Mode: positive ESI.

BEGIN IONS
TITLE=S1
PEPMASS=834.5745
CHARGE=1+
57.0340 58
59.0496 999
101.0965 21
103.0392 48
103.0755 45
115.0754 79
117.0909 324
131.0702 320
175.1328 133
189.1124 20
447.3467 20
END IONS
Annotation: Fragments with one fitting formula: 59.0496 C3H7O+, 57.0340 C3H5O+. It comes off at 301 s.

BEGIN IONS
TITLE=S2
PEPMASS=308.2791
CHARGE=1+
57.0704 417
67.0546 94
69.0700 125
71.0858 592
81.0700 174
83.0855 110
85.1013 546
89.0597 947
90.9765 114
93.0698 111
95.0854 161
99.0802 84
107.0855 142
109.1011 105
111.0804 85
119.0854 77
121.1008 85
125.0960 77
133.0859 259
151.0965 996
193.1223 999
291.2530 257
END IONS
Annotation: Ion C16H38NO4+, likely [M+NH4]+ of C16H34O4; structure open. (p = 0.94). It comes off at 307 s.
Possible structures for C16H34O4 [M+NH4]+ (probability): 0.10 2-[2-(2-decoxyethoxy)ethoxy]ethanol, CCCCCCCCCCOCCOCCOCCO; 0.04 2-[2-[2-(7-methylnonoxy)ethoxy]ethoxy]ethanol, CCC(C)CCCCCCOCCOCCOCCO; 0.04 2-[2-[2-(3-methylnonoxy)ethoxy]ethoxy]ethanol, CCCCCCC(C)CCOCCOCCOCCO; 0.03 2-[2-[2-(8-methylnonoxy)ethoxy]ethoxy]ethanol, CC(C)CCCCCCCOCCOCCOCCO; 0.03 2-[2-[2-(2-methylnonoxy)ethoxy]ethoxy]ethanol, CCCCCCCC(C)COCCOCCOCCO; 0.76 other
Peak assignments: 291.2530 C16H35O4+ (NH3 lost); 151.0965 C6H15O4+; 125.0960 C8H13O+; 121.1008 C9H13+; 119.0854 C9H11+; 111.0804 C7H11O+; 109.1011 C8H13+; 107.0855 C8H11+; 99.0802 C6H11O+; 95.0854 C7H11+; 93.0698 C7H9+; 85.1013 C6H13+; 83.0855 C6H11+; 81.0700 C6H9+; 71.0858 C5H11+; 69.0700 C5H9+; 67.0546 C5H7+; 57.0704 C4H9+

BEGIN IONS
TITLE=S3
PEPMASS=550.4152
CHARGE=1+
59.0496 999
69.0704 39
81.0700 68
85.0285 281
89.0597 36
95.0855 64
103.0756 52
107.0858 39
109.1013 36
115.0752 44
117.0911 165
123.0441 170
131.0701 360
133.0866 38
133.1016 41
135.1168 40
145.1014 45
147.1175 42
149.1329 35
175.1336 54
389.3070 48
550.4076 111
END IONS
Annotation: Fragments with one fitting formula: 95.0855 C7H11+, 85.0285 C4H5O2+, 81.0700 C6H9+, 59.0496 C3H7O+. It comes off at 308 s.

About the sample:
Source: Mus musculus
Acquired on: Q Exactive
Preparation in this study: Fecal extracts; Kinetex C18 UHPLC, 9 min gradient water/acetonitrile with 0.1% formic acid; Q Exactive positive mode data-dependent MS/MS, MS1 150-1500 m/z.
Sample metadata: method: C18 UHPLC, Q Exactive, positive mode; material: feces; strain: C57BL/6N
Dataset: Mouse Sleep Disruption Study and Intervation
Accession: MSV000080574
